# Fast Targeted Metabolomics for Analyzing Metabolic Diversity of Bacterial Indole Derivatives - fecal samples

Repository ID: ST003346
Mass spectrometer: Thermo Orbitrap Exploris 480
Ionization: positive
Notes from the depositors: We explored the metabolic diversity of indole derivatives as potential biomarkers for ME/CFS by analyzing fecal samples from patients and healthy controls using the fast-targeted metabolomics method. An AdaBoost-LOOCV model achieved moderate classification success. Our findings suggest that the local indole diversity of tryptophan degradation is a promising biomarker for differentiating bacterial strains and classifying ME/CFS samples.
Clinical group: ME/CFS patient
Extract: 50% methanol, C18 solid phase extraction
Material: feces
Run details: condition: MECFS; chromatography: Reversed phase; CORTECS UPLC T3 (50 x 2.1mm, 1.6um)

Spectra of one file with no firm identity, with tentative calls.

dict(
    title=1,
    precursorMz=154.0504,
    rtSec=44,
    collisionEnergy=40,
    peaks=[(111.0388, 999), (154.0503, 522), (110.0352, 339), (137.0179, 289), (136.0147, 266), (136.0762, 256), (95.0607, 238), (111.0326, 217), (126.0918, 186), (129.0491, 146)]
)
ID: By mass alone: 110.0352 C4H4N3O+.

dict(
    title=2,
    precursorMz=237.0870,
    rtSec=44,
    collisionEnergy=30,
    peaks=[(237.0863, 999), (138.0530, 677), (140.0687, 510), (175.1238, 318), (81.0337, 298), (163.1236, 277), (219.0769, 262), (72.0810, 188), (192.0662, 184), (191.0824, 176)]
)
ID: Mass differences fit H2O to 219.0769, CH3NO to 192.0662, CH2O2 to 191.0824. Likely formula C9H14N2O4 ([M+Na]+, ion C9H14N2NaO4+). Confidence 0.71.

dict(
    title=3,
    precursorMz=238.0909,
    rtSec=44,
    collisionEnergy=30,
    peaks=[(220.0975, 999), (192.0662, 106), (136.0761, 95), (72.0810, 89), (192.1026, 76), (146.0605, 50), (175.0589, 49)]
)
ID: By mass alone: 136.0761 C8H10NO+, 72.0810 C4H10N+.

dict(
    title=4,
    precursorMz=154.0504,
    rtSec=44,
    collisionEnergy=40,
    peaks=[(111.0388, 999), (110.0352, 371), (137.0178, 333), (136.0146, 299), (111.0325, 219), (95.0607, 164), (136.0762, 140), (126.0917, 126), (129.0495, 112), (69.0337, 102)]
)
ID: By mass alone: 110.0352 C4H4N3O+, 69.0337 C4H5O+.

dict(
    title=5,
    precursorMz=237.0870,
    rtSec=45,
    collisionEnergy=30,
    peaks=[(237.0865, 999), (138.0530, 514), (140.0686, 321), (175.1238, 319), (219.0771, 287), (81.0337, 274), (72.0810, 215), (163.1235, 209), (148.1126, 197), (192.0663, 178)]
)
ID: Mass differences fit H2O to 219.0771, CH3NO to 192.0663. Likely formula C9H14N2O4 ([M+Na]+, ion C9H14N2NaO4+). Confidence 0.70.

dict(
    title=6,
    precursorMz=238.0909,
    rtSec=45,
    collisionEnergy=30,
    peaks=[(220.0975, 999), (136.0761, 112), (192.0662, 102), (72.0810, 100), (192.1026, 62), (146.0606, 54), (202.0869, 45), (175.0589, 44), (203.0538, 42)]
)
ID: By mass alone: 146.0606 C9H8NO+, 136.0761 C8H10NO+, 72.0810 C4H10N+.

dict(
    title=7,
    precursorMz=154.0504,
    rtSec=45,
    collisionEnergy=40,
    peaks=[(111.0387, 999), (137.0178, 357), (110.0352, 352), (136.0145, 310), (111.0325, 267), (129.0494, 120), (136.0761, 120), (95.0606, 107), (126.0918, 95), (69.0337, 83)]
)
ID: By mass alone: 110.0352 C4H4N3O+, 69.0337 C4H5O+.

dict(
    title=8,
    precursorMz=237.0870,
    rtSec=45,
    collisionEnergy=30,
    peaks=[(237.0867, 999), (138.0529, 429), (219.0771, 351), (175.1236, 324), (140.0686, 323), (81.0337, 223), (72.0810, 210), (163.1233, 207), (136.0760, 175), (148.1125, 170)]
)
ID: Mass differences fit H2O to 219.0771. By mass alone: 136.0760 C8H10NO+, 81.0337 C5H5O+, 72.0810 C4H10N+.

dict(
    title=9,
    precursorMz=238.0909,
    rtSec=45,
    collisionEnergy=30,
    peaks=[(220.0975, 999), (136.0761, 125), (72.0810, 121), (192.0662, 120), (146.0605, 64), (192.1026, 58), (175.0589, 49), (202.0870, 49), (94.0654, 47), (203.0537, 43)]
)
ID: By mass alone: 146.0605 C9H8NO+, 136.0761 C8H10NO+, 72.0810 C4H10N+.

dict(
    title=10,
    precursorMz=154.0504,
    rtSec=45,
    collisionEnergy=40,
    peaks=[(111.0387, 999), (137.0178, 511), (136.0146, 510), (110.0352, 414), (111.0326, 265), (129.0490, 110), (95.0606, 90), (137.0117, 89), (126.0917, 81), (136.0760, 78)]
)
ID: By mass alone: 110.0352 C4H4N3O+.

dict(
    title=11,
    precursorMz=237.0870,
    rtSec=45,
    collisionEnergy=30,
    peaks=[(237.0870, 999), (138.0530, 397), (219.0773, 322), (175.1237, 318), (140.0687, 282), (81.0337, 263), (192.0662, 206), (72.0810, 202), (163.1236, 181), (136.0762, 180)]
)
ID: Mass differences fit H2O to 219.0773, CH3NO to 192.0662. Likely formula C11H12N2O4 ([M+H]+, ion C11H13N2O4+). This scan alone may not settle the call. Confidence 0.71.

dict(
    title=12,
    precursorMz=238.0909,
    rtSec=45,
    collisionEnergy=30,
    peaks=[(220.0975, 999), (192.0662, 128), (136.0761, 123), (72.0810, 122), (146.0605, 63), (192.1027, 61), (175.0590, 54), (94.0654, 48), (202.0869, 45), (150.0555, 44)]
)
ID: By mass alone: 146.0605 C9H8NO+, 136.0761 C8H10NO+, 72.0810 C4H10N+.

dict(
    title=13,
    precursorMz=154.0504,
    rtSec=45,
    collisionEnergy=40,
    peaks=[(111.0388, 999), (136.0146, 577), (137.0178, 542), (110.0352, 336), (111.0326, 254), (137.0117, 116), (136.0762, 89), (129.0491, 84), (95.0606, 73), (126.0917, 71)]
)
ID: By mass alone: 110.0352 C4H4N3O+.

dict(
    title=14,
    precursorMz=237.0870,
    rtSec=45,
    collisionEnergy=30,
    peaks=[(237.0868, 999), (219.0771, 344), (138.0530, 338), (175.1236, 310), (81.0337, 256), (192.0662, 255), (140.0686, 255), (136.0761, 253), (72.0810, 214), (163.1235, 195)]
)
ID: Mass differences fit H2O to 219.0771, CH3NO to 192.0662. By mass alone: 136.0761 C8H10NO+, 81.0337 C5H5O+, 72.0810 C4H10N+.

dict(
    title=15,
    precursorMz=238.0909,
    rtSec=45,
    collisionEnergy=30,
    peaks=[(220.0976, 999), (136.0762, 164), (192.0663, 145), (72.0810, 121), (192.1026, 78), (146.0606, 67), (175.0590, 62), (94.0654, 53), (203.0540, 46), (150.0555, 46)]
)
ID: By mass alone: 146.0606 C9H8NO+, 136.0762 C8H10NO+, 94.0654 C6H8N+, 72.0810 C4H10N+.

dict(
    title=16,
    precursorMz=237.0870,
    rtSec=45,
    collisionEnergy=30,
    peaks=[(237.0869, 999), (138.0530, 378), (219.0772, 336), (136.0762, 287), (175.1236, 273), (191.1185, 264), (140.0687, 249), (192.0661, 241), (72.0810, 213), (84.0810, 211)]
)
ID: Mass differences fit H2O to 219.0772, CH3NO to 192.0661. Likely formula C11H12N2O4 ([M+H]+, ion C11H13N2O4+). This scan alone may not settle the call. Confidence 0.71.

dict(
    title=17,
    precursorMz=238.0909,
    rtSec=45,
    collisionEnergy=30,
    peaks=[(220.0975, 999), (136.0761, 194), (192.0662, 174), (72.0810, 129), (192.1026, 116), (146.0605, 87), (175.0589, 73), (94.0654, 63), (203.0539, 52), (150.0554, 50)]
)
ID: By mass alone: 146.0605 C9H8NO+, 136.0761 C8H10NO+, 94.0654 C6H8N+, 72.0810 C4H10N+.

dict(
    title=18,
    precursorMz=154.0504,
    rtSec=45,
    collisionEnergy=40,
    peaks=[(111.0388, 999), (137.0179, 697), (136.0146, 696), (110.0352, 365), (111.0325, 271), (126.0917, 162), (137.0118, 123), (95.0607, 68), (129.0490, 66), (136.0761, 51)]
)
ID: By mass alone: 110.0352 C4H4N3O+.

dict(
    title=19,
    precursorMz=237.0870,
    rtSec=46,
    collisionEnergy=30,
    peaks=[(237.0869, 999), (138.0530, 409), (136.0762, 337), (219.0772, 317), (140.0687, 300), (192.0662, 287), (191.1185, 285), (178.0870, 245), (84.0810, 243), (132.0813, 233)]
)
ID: Mass differences fit H2O to 219.0772, CH3NO to 192.0662. Assigned ions: 140.0687 C5H11NNaO2+, 138.0530 C5H9NNaO2+, 136.0762 C8H10NO+. Tentative composition C9H14N2NaO4+.

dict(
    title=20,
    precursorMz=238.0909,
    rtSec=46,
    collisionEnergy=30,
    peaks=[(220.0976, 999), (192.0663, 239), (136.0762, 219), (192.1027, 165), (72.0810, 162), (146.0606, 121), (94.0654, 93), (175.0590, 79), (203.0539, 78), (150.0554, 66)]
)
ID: By mass alone: 150.0554 C8H8NO2+, 146.0606 C9H8NO+, 136.0762 C8H10NO+, 94.0654 C6H8N+, 72.0810 C4H10N+.

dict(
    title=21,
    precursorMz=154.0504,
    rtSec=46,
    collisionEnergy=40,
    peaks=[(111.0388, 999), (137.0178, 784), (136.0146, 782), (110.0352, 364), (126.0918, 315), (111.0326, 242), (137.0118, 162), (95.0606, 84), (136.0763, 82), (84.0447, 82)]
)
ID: By mass alone: 110.0352 C4H4N3O+, 84.0447 C4H6NO+.

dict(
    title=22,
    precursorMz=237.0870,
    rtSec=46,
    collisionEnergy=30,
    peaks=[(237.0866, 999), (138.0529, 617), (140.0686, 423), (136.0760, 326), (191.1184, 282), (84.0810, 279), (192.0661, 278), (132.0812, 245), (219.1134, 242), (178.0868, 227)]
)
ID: Mass differences fit CH3NO to 192.0661. Tentative composition C11H13N2O4+. This scan alone may not settle the call.

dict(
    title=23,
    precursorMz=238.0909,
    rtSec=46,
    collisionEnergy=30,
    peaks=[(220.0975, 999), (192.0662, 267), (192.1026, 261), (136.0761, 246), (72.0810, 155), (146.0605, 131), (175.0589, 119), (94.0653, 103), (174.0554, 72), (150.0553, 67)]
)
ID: Tentative composition C11H13N2O4+. What was isolated is the M+1 isotope of that ion.

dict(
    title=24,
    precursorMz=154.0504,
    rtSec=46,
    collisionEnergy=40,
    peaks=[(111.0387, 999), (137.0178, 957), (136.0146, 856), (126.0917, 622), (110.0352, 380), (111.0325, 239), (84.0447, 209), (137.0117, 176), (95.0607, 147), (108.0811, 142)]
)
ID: By mass alone: 110.0352 C4H4N3O+, 84.0447 C4H6NO+.

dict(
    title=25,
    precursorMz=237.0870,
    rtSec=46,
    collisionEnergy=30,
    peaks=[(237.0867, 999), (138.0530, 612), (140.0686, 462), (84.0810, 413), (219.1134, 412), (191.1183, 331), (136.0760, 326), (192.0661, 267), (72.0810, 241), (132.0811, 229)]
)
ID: Mass differences fit CH3NO to 192.0661. Tentative composition C11H13N2O4+. This scan alone may not settle the call.

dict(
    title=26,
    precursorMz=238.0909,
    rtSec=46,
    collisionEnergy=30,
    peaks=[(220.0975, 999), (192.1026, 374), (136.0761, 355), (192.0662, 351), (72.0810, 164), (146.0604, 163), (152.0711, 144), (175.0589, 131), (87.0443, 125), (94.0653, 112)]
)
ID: Tentative composition C11H13N2O4+. What was isolated is the M+1 isotope of that ion.

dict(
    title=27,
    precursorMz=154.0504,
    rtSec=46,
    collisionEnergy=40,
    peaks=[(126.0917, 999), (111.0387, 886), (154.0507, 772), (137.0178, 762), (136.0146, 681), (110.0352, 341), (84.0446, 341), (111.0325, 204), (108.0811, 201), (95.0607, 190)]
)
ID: By mass alone: 110.0352 C4H4N3O+, 84.0446 C4H6NO+.

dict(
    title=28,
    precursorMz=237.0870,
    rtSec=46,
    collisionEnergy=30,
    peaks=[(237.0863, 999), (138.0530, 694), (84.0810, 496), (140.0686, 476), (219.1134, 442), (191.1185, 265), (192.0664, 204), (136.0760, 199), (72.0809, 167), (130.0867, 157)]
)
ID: Mass differences fit CH3NO to 192.0664. Tentative composition C11H13N2O4+. This scan alone may not settle the call.

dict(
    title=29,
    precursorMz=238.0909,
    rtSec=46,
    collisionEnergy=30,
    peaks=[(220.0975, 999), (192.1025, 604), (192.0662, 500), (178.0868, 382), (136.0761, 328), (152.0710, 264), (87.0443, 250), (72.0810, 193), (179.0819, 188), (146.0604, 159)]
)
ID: Tentative composition C11H13N2O4+. What was isolated is the M+1 isotope of that ion. Confidence 0.80.

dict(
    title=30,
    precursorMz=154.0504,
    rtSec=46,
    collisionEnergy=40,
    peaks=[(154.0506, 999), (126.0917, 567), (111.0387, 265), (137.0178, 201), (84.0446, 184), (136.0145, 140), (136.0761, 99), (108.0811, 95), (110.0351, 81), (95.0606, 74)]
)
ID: By mass alone: 110.0351 C4H4N3O+, 84.0446 C4H6NO+.
